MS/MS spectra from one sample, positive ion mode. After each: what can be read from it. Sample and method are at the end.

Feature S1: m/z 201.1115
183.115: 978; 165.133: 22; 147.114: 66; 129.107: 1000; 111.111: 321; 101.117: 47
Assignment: Ion formula probably C10H17O4+. This scan alone may not settle the call. Some main peaks are unassigned, so the spectrum may be mixed. Elutes at 377 s.

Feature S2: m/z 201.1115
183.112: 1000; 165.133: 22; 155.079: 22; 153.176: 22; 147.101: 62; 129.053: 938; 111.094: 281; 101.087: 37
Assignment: Ion formula probably C10H17O4+. This scan alone may not settle the call. Some main peaks are unassigned, so the spectrum may be mixed. Elutes at 378 s.

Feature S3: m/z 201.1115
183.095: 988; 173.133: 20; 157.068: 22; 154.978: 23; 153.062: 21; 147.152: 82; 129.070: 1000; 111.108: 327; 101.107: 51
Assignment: Ion formula probably C10H17O4+. This scan alone may not settle the call. Some main peaks are unassigned, so the spectrum may be mixed. Elutes at 383 s.

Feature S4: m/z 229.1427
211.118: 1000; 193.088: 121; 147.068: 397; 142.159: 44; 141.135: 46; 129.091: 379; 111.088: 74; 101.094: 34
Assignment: Ion formula C12H21O4+; adduct and structure open. This scan alone may not settle the call. Some main peaks are unassigned, so the spectrum may be mixed. Elutes at 380 s.

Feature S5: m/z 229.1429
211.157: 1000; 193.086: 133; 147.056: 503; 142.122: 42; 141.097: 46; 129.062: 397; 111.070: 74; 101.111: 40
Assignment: Ion formula C12H21O4+; adduct and structure open. This scan alone may not settle the call. Some main peaks are unassigned, so the spectrum may be mixed. Elutes at 386 s.

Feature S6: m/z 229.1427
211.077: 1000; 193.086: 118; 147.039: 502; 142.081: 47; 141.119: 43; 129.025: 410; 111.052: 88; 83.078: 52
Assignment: Ion formula probably C12H21O4+. This scan alone may not settle the call. Some main peaks are unassigned, so the spectrum may be mixed. Elutes at 382 s.

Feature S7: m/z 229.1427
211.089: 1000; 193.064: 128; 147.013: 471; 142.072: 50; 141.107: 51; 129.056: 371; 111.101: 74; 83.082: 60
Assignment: Ion formula probably C12H21O4+. This scan alone may not settle the call. Some main peaks are unassigned, so the spectrum may be mixed. Elutes at 375 s.

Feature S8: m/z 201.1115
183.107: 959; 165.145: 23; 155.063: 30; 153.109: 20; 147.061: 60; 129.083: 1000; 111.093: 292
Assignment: Ion formula probably C10H17O4+. This scan alone may not settle the call. Some main peaks are unassigned, so the spectrum may be mixed. Elutes at 382 s.

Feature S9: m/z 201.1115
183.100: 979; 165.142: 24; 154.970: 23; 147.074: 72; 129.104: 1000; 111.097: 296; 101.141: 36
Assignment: Ion formula probably C10H17O4+. This scan alone may not settle the call. Some main peaks are unassigned, so the spectrum may be mixed. Elutes at 385 s.

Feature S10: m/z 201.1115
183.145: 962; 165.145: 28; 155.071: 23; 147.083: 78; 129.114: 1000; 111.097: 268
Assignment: Ion formula probably C10H17O4+. This scan alone may not settle the call. Some main peaks are unassigned, so the spectrum may be mixed. Elutes at 376 s.

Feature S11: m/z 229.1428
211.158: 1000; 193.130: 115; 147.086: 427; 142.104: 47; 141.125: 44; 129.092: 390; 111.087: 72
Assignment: Ion formula probably C12H21O4+. This scan alone may not settle the call. Some main peaks are unassigned, so the spectrum may be mixed. Elutes at 385 s.

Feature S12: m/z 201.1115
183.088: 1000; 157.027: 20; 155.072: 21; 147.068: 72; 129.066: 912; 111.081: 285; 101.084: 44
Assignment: Ion formula probably C10H17O4+. This scan alone may not settle the call. Some main peaks are unassigned, so the spectrum may be mixed. Elutes at 375 s.

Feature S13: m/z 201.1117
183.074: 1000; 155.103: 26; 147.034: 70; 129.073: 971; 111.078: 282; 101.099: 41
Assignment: Ion formula probably C10H17O4+. This scan alone may not settle the call. Some main peaks are unassigned, so the spectrum may be mixed. Elutes at 387 s.

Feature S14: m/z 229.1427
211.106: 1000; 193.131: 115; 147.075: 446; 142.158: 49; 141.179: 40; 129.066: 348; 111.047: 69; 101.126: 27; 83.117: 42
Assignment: Ion formula probably C12H21O4+. This scan alone may not settle the call. Some main peaks are unassigned, so the spectrum may be mixed. Elutes at 378 s.

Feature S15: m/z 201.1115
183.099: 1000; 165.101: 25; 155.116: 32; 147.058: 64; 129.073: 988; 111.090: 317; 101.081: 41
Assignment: Ion formula probably C10H17O4+. This scan alone may not settle the call. Some main peaks are unassigned, so the spectrum may be mixed. Elutes at 374 s.

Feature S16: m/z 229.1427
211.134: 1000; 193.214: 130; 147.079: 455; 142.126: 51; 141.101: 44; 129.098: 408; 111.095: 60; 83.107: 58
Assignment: C12H21O4+; most likely C12H20O4 as [M+H]+. No structure assigned. Confidence 0.71. Elutes at 384 s.
Peak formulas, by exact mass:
  147.079 C10H11O+
  211.134 C12H19O3+

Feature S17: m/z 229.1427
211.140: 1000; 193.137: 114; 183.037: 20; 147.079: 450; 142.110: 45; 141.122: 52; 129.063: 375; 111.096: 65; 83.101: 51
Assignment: Ion formula probably C12H21O4+. This scan alone may not settle the call. Some main peaks are unassigned, so the spectrum may be mixed. Elutes at 383 s.

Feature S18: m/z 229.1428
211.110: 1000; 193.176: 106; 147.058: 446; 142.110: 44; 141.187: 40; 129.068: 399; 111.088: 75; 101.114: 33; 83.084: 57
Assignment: Ion formula C12H21O4+; adduct and structure open. This scan alone may not settle the call. Some main peaks are unassigned, so the spectrum may be mixed. Elutes at 376 s.

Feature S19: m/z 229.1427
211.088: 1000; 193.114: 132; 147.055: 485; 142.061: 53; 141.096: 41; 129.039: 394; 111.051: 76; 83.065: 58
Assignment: Ion formula C12H21O4+; adduct and structure open. This scan alone may not settle the call. Some main peaks are unassigned, so the spectrum may be mixed. Elutes at 377 s.

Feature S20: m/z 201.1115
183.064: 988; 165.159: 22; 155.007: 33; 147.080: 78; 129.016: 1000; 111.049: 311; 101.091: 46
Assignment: Ion formula probably C10H17O4+. This scan alone may not settle the call. Some main peaks are unassigned, so the spectrum may be mixed. Elutes at 380 s.

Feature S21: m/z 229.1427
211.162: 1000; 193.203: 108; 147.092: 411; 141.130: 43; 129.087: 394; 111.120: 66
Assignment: Ion formula probably C12H21O4+. This scan alone may not settle the call. Some main peaks are unassigned, so the spectrum may be mixed. Elutes at 379 s.

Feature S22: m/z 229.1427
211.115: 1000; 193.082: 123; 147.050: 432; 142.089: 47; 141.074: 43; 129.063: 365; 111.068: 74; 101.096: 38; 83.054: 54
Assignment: Ion formula probably C12H21O4+. This scan alone may not settle the call. Some main peaks are unassigned, so the spectrum may be mixed. Elutes at 388 s.

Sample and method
Source: Homo sapiens
Instrument: LTQ Orbitrap Velos (Thermo Scientific)
Run details: material: maternal plasma
Study: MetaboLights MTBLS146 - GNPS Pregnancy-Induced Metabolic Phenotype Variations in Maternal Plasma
